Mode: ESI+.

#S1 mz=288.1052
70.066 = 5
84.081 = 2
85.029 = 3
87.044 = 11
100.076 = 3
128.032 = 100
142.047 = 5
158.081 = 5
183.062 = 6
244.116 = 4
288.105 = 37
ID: C10H19NNaO7+; most likely C10H19NO7 as [M+Na]+. No structure assigned. This ion alone may not settle the call. RT 0.9 min.

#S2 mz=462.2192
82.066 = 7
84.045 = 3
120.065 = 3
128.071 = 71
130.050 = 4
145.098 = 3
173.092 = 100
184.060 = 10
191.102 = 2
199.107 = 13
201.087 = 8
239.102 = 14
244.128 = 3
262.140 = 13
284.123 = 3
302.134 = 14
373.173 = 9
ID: Main product ions: 173.092 C7H13N2O3+, 128.071 C6H10NO2+. Tentatively Ala-gamma-Glu-meso-Dap-Ala, CC(N)C(=O)NC(CCC(=O)NC(CCCC(N)C(=O)O)C(=O)NC(C)C(=O)O)C(=O)O or a related isomer (C18H31N5O9, [M+H]+). RT 1.0 min.
Ranked candidates for C18H31N5O9 [M+H]+: Ala-gamma-Glu-meso-Dap-Ala, CC(N)C(=O)NC(CCC(=O)NC(CCCC(N)C(=O)O)C(=O)NC(C)C(=O)O)C(=O)O (65%); none of these (35%)

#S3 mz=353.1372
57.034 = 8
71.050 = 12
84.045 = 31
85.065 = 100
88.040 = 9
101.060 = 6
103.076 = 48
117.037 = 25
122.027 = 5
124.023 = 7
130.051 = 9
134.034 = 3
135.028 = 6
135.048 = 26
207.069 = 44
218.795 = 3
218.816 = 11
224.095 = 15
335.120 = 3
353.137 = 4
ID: Candidate ion formulas, none certain: C13H25N2O7S+, score 0.28. Losses from the precursor: C5H7NO3 to 224.095. Small ions: 103.076 C5H11O2+, 85.065 C5H9O+, 84.045 C4H6NO+. RT 1.2 min.

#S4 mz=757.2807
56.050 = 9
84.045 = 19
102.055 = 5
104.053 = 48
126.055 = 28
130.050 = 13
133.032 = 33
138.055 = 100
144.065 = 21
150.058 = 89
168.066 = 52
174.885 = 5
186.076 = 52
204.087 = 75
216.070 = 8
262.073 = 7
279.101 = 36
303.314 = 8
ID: Small ions: 168.066 C8H10NO3+, 138.055 C7H8NO2+, 126.055 C6H8NO2+. RT 1.5 min.

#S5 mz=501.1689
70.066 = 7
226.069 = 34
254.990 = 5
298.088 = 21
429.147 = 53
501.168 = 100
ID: Best ion formula, uncertain: C19H30N2NaO12+. RT 1.5 min.

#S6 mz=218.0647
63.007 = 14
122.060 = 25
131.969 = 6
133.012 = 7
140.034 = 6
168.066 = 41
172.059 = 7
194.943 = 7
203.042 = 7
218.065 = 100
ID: Losses from the precursor: CH2O2 to 172.059. Small ions: 168.066 C8H10NO3+, 140.034 C6H6NO3+. RT 1.5 min.

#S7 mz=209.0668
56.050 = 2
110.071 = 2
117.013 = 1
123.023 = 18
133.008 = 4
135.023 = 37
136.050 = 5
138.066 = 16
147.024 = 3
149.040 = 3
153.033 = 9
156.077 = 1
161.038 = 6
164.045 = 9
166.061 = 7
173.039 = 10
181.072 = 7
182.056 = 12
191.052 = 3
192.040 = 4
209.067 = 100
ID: C8H9N4O3+; most likely C8H8N4O3 as [M+H]+. No structure assigned. RT 2.2 min.

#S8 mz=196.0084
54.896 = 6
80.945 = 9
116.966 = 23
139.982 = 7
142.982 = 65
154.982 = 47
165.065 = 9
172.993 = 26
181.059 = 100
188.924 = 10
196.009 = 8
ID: Likely inorganic or metal-containing ion. RT 1.9 min.

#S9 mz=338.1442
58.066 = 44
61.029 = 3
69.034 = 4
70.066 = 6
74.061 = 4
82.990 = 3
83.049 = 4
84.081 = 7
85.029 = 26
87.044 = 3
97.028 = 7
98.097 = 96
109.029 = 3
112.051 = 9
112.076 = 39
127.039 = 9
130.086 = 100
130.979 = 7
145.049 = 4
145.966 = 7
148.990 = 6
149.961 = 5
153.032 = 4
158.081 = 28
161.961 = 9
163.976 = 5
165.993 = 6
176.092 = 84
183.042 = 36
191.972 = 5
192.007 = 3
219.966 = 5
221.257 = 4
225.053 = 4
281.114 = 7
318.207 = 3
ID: C13H24NO9+; most likely C13H23NO9 as [M+H]+. No structure assigned. RT 1.2 min.

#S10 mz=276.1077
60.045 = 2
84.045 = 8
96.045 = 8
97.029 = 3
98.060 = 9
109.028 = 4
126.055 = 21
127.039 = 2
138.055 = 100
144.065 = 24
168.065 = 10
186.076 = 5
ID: [M+H-H2O]+ of C11H19NO8, probably N-Acetylmuramic Acid, CC(=O)NC1C(O)OC(CO)C(O)C1OC(C)C(=O)O. Class: Organooxygen compounds. RT 1.5 min.
Ranked candidates: N-Acetylmuramic Acid, CC(=O)NC1C(O)OC(CO)C(O)C1OC(C)C(=O)O as [M+H-H2O]+ (77%); CC(O)=NC1C2OCC(O2)C(O)C1OC(C)C(=O)O as [M+H]+ (13%); none of these (10%)

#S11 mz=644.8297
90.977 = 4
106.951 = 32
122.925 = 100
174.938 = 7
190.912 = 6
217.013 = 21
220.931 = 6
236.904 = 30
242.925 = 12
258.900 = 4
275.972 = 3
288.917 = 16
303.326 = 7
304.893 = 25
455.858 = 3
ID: Likely inorganic or metal-containing ion. RT 0.9 min.

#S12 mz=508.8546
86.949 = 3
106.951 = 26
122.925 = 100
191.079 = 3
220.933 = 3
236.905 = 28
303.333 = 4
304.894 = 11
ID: Likely inorganic or metal-containing ion. RT 0.9 min.

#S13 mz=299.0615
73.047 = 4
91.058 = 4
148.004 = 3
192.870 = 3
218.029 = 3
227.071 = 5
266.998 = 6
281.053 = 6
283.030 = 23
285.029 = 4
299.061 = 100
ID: Likely metal adduct ion. RT 1.6 min.

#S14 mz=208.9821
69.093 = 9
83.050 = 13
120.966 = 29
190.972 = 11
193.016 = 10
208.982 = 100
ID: Fragment formulas: 190.972 C3H5NaO6P+, 120.966 H3NaO4P+. C3H7NaO7P+; most likely C3H7O7P as [M+Na]+. No structure assigned. RT 1.1 min.
Ranked candidates for C3H7O7P [M+Na]+: 3-phosphoglyceric acid, O=C(O)C(O)COP(=O)(O)O (44%); 2-phosphoglyceric acid, O=C(O)C(CO)OP(=O)(O)O (35%); none of these (21%)

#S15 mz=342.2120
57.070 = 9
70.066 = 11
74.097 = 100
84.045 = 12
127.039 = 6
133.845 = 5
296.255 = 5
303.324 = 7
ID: Candidate ion formulas, none certain: C14H32NO8+, score 0.86. Small ions: 84.045 C4H6NO+, 74.097 C4H12N+, 70.066 C4H8N+. RT 1.2 min.

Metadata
Sample origin: Synechococcus elongatus
Acquired on: Q Exactive HF
Preparation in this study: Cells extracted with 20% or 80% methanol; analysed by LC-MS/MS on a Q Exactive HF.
Sample metadata: genotype: wild type; strain: PCC 7942; extract: 20% methanol
Project: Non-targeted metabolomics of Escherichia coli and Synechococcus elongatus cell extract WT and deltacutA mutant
Keywords: CutA, PII-like
